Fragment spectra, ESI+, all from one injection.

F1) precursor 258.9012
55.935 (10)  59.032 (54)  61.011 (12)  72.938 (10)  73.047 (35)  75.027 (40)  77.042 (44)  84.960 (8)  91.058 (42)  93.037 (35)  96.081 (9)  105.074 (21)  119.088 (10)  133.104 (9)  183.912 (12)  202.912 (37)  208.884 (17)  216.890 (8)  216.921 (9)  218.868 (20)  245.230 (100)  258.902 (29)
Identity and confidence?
No formula scored well. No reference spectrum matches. The spectrum may be mixed. RT = 0.7 min CE 40.

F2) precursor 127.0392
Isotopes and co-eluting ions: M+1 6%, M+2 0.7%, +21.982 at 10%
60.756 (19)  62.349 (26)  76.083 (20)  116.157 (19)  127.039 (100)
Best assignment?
Ion formula probably C6H7O3+. Possibly formed in the source. RT = 0.8 min CE 40.

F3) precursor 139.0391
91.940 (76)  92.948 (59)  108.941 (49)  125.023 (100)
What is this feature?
Ion formula probably C7H7O3+. This scan alone may not settle the call. Some main peaks are unassigned, so the spectrum may be mixed. The spectrum may be mixed. RT = 0.8 min CE 40.

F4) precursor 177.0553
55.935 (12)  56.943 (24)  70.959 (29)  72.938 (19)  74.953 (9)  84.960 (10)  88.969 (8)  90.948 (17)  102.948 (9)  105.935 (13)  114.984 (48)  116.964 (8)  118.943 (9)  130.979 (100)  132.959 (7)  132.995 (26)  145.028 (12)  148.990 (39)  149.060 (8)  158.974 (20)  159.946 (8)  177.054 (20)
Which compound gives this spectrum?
Ion formula probably C10H9O3+. Possibly formed in the source. Some main peaks are unassigned, so the spectrum may be mixed. The spectrum may be mixed. RT = 0.8 min CE 40.

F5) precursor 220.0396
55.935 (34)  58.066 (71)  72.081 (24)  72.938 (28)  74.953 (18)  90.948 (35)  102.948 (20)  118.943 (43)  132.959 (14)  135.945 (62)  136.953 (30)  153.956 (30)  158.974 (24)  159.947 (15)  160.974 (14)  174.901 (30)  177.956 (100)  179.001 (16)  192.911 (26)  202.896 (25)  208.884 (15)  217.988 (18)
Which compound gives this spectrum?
Likely inorganic or metal-containing ion. Confidence 0.80. The spectrum may be mixed. RT = 0.8 min CE 40.

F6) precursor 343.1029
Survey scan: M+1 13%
57.070 (8)(C4H9+)  75.079 (6)  87.087 (7)  97.028 (6)(C5H5O2+)  121.064 (6)(C8H9O+)  181.050 (100)(C9H9O4+ (C6H10O5 lost))  202.141 (6)  282.840 (8)  283.263 (14)  284.266 (7)  300.943 (8)  300.978 (11)  325.865 (7)
Annotation?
C15H19O9+; most likely C15H18O9 as [M+H]+. No structure assigned. This scan alone may not settle the call. Confidence 0.88. RT = 0.8 min CE 40.

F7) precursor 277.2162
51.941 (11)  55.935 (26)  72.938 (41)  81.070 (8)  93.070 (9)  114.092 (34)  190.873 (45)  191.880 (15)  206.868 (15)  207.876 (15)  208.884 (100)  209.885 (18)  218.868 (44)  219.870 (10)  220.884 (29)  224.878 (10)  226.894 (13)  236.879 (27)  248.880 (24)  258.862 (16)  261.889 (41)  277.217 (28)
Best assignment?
Likely inorganic or metal-containing ion. Confidence 0.80. The spectrum may be mixed. RT = 0.8 min CE 40.

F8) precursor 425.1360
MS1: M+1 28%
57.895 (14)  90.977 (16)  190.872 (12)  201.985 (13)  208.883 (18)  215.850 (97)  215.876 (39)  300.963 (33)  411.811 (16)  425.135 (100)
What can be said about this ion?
Ion formula probably C22H26KO6+. Another ion of the same compound would help confirm this. Some main peaks are unassigned, so the spectrum may be mixed. RT = 0.8 min CE 40.

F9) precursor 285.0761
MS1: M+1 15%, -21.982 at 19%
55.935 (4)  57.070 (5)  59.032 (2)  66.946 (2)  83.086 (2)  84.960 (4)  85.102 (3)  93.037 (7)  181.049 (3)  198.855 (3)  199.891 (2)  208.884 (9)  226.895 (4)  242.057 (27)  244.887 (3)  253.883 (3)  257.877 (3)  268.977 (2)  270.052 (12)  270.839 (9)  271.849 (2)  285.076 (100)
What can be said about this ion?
[M+H]+ of C16H12O5; a weak lead is Genkwanin, COc1cc(O)c2c(=O)cc(-c3ccc(O)cc3)oc2c1 or something close to it. RT = 0.8 min CE 40.

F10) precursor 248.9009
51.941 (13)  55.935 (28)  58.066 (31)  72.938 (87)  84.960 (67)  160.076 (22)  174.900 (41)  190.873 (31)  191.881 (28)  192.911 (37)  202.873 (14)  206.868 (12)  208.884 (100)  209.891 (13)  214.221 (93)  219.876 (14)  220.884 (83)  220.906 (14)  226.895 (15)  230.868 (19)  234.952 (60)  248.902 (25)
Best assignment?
Likely inorganic or metal-containing ion. Confidence 0.80. The spectrum may be mixed. RT = 0.8 min CE 40.

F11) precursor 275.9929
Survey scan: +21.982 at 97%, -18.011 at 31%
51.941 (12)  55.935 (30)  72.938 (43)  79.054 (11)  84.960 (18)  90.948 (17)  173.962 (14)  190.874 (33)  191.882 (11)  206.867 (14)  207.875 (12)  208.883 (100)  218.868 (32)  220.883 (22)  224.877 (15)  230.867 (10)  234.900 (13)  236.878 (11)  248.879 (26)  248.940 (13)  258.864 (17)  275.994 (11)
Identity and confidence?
Likely inorganic or metal-containing ion. Confidence 0.80. RT = 0.9 min CE 40.

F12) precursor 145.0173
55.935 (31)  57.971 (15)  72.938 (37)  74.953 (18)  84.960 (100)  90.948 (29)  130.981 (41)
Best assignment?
Likely inorganic or metal-containing ion. Confidence 0.80. The spectrum may be mixed. RT = 0.9 min CE 40.

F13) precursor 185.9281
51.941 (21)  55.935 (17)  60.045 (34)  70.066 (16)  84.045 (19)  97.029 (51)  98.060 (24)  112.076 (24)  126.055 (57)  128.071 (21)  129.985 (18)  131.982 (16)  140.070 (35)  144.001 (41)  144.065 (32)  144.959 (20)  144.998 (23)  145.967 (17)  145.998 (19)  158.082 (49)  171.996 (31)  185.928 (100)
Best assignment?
No formula scored well. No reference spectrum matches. The spectrum may be mixed. RT = 0.9 min CE 40.

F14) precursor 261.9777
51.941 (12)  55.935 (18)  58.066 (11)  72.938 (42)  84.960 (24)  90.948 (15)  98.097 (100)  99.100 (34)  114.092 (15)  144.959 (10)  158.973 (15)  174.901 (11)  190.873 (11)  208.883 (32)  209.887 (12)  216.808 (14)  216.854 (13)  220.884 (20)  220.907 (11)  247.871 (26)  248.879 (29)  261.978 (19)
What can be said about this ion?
Likely inorganic or metal-containing ion. Confidence 0.80. The spectrum may be mixed. RT = 0.9 min CE 40.

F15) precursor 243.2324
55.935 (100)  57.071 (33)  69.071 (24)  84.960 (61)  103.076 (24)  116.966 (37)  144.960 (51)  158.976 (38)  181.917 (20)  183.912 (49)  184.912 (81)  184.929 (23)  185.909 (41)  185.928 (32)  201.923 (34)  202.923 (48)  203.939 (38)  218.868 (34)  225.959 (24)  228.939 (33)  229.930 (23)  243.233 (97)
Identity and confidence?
Likely inorganic or metal-containing ion. Confidence 0.80. The spectrum may be mixed. RT = 0.9 min CE 40.

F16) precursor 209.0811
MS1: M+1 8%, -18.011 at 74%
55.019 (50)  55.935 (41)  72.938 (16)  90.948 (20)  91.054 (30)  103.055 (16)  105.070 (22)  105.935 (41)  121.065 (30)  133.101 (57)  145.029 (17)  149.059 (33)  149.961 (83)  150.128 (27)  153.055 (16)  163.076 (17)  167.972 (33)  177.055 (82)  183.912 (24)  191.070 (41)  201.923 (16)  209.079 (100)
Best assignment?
Neutral losses: H2O to 191.070, CH4O to 177.055, CH2O2 to 163.076, C2H4O2 to 149.059. Fragments with one fitting formula: 153.055 C8H9O3+, 133.101 C10H13+, 121.065 C8H9O+, 105.070 C8H9+, 103.055 C8H7+, 91.054 C7H7+, 55.019 C3H3O+. No formula scored well. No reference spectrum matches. RT = 0.9 min CE 40.

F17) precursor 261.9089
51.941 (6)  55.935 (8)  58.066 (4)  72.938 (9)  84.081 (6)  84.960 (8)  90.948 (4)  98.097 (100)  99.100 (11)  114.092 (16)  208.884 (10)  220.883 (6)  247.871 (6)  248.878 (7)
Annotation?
No formula scored well. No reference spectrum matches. The spectrum may be mixed. RT = 0.9 min CE 40.

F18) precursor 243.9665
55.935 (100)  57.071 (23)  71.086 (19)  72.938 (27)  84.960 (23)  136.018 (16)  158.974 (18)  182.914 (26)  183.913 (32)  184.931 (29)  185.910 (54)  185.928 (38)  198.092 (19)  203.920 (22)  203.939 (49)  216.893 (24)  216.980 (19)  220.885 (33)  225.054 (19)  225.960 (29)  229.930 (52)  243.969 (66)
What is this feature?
Likely inorganic or metal-containing ion. Confidence 0.65. The spectrum may be mixed. RT = 0.9 min CE 40.

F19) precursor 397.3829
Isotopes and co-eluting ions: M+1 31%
57.070 (23)(C4H9+)  67.055 (20)(C5H7+)  69.071 (18)(C5H9+)  71.086 (25)(C5H11+)  81.070 (17)(C6H9+)  95.086 (40)(C7H11+)  131.031 (22)  147.118 (39)(C11H15+)  161.133 (26)(C12H17+)  300.960 (29)  368.963 (25)  397.386 (100)(precursor)
What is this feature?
Ion formula probably C29H49+. Confidence 0.74. RT = 0.9 min CE 40.

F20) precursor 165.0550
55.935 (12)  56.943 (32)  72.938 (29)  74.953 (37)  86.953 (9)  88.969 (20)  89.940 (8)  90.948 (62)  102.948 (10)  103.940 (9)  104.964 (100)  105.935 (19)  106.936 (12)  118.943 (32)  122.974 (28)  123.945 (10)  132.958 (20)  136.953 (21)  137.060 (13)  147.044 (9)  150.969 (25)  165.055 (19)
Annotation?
Likely inorganic or metal-containing ion. Confidence 0.80. The spectrum may be mixed. RT = 0.9 min CE 40.

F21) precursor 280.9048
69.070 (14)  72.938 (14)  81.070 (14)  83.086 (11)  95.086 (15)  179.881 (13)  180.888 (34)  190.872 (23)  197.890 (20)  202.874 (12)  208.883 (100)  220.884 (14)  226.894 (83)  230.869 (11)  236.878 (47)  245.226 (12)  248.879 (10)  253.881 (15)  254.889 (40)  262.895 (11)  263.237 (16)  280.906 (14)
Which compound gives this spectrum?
Likely inorganic or metal-containing ion. Confidence 0.80. The spectrum may be mixed. RT = 1.0 min CE 40.

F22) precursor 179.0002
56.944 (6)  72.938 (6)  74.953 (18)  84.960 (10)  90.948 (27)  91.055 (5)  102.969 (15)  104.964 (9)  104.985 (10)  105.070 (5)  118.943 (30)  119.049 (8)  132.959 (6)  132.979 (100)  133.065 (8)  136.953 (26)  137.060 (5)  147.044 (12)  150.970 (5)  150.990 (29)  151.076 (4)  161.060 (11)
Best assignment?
Likely inorganic or metal-containing ion. Confidence 0.80. The spectrum may be mixed. RT = 1.0 min CE 40.

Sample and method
Organism: Triticum aestivum
Instrument: Thermo Q Exactive HF-X Orbitrap
Material: grain
Strain: Zhengmai 7698
Extract: 80% methanol
Method: positive polarity, C18
Run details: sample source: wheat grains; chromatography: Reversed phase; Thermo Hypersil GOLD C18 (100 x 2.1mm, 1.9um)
Title: Comparative untargeted metabolomics analysis the wheat grains in cultivars zhengmai 7698 and zhoumai 22
